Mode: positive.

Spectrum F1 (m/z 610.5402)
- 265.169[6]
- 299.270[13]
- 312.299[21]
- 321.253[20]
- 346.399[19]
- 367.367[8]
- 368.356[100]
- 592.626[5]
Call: Best ion formula, uncertain: C37H72NO5+. A better scan would help confirm this. Retention time: 1370 s.

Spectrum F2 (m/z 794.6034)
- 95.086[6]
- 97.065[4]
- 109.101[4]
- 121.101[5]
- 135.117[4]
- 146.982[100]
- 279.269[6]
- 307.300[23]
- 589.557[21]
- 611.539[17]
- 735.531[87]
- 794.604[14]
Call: A weak lead: PC O-36:2, C44H86NO7P, [M+Na]+. Retention time: 1372 s.
Peak assignments: m/z 95.086 C7H11+ | m/z 97.065 C6H9O+ | m/z 109.101 C8H13+ | m/z 121.101 C9H13+ | m/z 135.117 C10H15+ | m/z 146.982 C2H5NaO4P+ | m/z 279.269 C19H35O+ | m/z 307.300 C21H39O+ | m/z 735.531 C41H77NaO7P+ (loss of C3H9N) | m/z 794.604 C44H86NNaO7P+ (precursor)

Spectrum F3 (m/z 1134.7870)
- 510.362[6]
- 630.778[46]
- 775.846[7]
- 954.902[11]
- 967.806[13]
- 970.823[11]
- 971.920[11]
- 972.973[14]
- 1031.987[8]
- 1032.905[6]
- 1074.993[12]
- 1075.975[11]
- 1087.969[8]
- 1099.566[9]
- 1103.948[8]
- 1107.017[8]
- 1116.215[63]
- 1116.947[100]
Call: Best ion formula, uncertain: C57H104N11O12+. Retention time: 1374 s.

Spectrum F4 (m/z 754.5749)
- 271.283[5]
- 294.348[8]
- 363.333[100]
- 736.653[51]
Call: Composition C43H81NO7P+; not identified further. A better scan would help confirm this. Some main peaks are unassigned, so the spectrum may be mixed. Retention time: 1375 s.

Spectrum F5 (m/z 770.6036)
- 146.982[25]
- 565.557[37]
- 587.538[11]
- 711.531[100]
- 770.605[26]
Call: Likely formula C42H86NO7P ([M+Na]+, ion C42H86NNaO7P+). Likely class: Glycerophospholipids. Retention time: 1376 s.
Peak assignments: m/z 146.982 C2H5NaO4P+ | m/z 565.557 C37H73O3+ | m/z 711.531 C39H77NaO7P+ (loss of C3H9N) | m/z 770.605 C42H86NNaO7P+ (precursor)

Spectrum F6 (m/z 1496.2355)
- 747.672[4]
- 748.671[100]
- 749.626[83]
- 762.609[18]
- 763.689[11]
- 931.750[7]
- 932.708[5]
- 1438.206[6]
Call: Composition C84H173N2O14P2+; not identified further. Another ion of the same compound would help confirm this. Some main peaks are unassigned, so the spectrum may be mixed. Retention time: 1377 s.

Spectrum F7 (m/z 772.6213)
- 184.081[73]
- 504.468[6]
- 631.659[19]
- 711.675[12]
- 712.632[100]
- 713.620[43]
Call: Best ion formula, uncertain: C44H87NO7P+. Retention time: 1379 s.

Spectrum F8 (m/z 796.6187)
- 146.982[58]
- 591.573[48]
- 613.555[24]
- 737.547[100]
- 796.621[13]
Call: Best ion formula, uncertain: C44H88NNaO7P+. Likely class: Glycerophospholipids. Retention time: 1381 s.
Peak assignments: m/z 146.982 C2H5NaO4P+ | m/z 591.573 C39H75O3+ | m/z 737.547 C41H79NaO7P+ (loss of C3H9N) | m/z 796.621 C44H88NNaO7P+ (precursor)

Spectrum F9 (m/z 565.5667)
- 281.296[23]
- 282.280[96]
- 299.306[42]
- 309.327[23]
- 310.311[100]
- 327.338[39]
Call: [M+H]+ of C36H72N2O2; probably N-[2-(hexadecanoylamino)ethyl]octadecanamide, CCCCCCCCCCCCCCCCCC(=O)NCCNC(=O)CCCCCCCCCCCCCCC or a near isomer. Likely class: Fatty Acyls. Retention time: 1381 s.
Peak assignments: m/z 281.296 C18H37N2+ | m/z 282.280 C18H36NO+ | m/z 299.306 C18H39N2O+ | m/z 309.327 C20H41N2+ | m/z 310.311 C20H40NO+ | m/z 327.338 C20H43N2O+
Ranked candidates for C36H72N2O2 [M+H]+: N-[2-(hexadecanoylamino)ethyl]octadecanamide, CCCCCCCCCCCCCCCCCC(=O)NCCNC(=O)CCCCCCCCCCCCCCC, p=73% | other, p=27%

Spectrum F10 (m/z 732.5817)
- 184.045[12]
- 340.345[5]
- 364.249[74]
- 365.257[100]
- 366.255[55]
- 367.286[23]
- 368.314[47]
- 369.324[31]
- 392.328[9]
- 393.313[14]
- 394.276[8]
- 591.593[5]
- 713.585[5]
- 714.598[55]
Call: A weak lead: PE O-36:2, C41H80NO7P, [M+H]+. What was isolated is the M+2 isotope of that ion. Retention time: 1385 s.

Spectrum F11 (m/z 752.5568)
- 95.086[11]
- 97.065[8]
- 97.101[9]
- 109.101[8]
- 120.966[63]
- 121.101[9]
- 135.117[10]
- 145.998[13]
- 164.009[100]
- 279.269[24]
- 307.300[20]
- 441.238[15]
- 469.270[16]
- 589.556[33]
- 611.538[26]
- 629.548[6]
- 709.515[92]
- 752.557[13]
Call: Best ion formula, uncertain: C41H80NNaO7P+. Likely class: Glycerophospholipids. A better scan would help confirm this. Retention time: 1387 s.
Peak assignments: m/z 95.086 C7H11+ | m/z 97.065 C6H9O+ | m/z 97.101 C7H13+ | m/z 109.101 C8H13+ | m/z 121.101 C9H13+ | m/z 135.117 C10H15+ | m/z 145.998 C2H6NNaO3P+ | m/z 164.009 C2H8NNaO4P+ | m/z 279.269 C19H35O+ | m/z 307.300 C21H39O+ | m/z 441.238 C21H39NaO6P+ | m/z 469.270 C23H43NaO6P+ | m/z 611.538 C39H72NaO3+ | m/z 629.548 C39H74NaO4+ | m/z 709.515 C39H75NaO7P+ (loss of C2H5N) | m/z 752.557 C41H80NNaO7P+ (precursor)

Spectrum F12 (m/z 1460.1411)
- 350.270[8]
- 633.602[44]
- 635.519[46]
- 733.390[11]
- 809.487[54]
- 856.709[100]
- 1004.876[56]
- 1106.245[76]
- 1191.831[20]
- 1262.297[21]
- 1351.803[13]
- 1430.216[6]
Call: Best ion formula, uncertain: C82H161N2O14P2+. Another ion of the same compound would help confirm this. Some main peaks are unassigned, so the spectrum may be mixed. Retention time: 1388 s.

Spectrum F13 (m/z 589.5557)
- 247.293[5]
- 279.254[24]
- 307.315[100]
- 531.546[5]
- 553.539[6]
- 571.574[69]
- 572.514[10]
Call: Composition C39H73O3+; not identified further. A better scan would help confirm this. Some main peaks are unassigned, so the spectrum may be mixed. Retention time: 1389 s.

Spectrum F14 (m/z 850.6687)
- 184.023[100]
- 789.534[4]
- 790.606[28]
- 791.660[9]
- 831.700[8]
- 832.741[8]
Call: Best ion formula, uncertain: C50H93NO7P+. A better scan would help confirm this. Retention time: 1393 s.

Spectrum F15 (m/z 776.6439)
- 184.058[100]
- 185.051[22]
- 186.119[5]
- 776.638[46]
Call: Best ion formula, uncertain: C44H89NO7P+. What was isolated is the M+2 isotope of that ion. Retention time: 1394 s.

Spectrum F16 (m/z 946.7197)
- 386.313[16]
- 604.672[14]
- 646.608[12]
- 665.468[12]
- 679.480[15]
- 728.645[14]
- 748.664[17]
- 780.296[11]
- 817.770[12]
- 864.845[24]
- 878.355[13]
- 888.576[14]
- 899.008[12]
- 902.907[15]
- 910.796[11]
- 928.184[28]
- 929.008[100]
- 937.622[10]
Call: Best ion formula, uncertain: C52H100NO13+. A better scan would help confirm this. Retention time: 1395 s.

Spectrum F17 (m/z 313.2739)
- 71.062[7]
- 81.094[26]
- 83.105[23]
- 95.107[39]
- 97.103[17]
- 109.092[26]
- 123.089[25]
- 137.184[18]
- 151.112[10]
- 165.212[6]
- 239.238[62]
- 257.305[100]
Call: Best ion formula, uncertain: C19H37O3+. Some main peaks are unassigned, so the spectrum may be mixed. Retention time: 1403 s.

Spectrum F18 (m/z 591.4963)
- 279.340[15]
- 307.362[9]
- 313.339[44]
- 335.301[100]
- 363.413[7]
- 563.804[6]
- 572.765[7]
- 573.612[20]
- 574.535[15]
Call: Best ion formula, uncertain: C35H68NaO5+. Another ion of the same compound would help confirm this. Retention time: 1404 s.

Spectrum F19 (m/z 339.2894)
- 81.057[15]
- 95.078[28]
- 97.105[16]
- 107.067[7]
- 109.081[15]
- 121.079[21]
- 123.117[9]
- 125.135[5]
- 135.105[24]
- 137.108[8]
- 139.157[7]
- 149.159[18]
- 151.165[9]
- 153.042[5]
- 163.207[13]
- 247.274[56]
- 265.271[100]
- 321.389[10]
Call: Composition C21H39O3+; not identified further. A better scan would help confirm this. Some main peaks are unassigned, so the spectrum may be mixed. Retention time: 1407 s.

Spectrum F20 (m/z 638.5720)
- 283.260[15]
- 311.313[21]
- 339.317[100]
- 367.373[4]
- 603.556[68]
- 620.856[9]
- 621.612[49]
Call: Best ion formula, uncertain: C39H76NO5+. A better scan would help confirm this. Some main peaks are unassigned, so the spectrum may be mixed. Retention time: 1408 s.

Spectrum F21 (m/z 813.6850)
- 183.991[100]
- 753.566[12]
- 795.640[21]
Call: Best ion formula, uncertain: C47H94N2O6P+. A better scan would help confirm this. Retention time: 1409 s.

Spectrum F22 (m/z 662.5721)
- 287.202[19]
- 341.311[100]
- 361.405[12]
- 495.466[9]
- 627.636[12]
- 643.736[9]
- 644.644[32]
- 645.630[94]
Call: Best ion formula, uncertain: C41H76NO5+. Retention time: 1412 s.

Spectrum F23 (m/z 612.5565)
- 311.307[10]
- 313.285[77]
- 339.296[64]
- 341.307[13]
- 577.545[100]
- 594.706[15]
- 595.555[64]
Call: Best ion formula, uncertain: C37H74NO5+. Retention time: 1412 s.
Peak assignments: m/z 341.307 C21H41O3+

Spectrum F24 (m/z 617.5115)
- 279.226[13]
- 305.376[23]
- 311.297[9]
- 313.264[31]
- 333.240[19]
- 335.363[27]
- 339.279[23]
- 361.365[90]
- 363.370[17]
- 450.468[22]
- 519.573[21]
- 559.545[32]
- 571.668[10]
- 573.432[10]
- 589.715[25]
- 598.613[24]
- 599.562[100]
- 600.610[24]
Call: Best ion formula, uncertain: C37H70NaO5+. Another ion of the same compound would help confirm this. Retention time: 1415 s.

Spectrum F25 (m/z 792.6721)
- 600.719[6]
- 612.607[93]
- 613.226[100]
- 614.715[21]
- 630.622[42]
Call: Best ion formula, uncertain: C48H90NO7+. Retention time: 1418 s.
Peak assignments: m/z 612.607 C42H78NO+ | m/z 630.622 C42H80NO2+

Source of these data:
Species: Homo sapiens
Mass spectrometer: LTQ Orbitrap Velos
Study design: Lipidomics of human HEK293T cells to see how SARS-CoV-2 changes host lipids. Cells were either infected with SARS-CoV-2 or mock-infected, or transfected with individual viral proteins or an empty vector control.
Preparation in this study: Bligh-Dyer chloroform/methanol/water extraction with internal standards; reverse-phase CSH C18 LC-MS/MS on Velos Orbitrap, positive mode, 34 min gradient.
Material: cells
Strain: HEK293T
Time: 48 h
Treatment: viral protein NSP5 C145A mutant plasmid
Dataset: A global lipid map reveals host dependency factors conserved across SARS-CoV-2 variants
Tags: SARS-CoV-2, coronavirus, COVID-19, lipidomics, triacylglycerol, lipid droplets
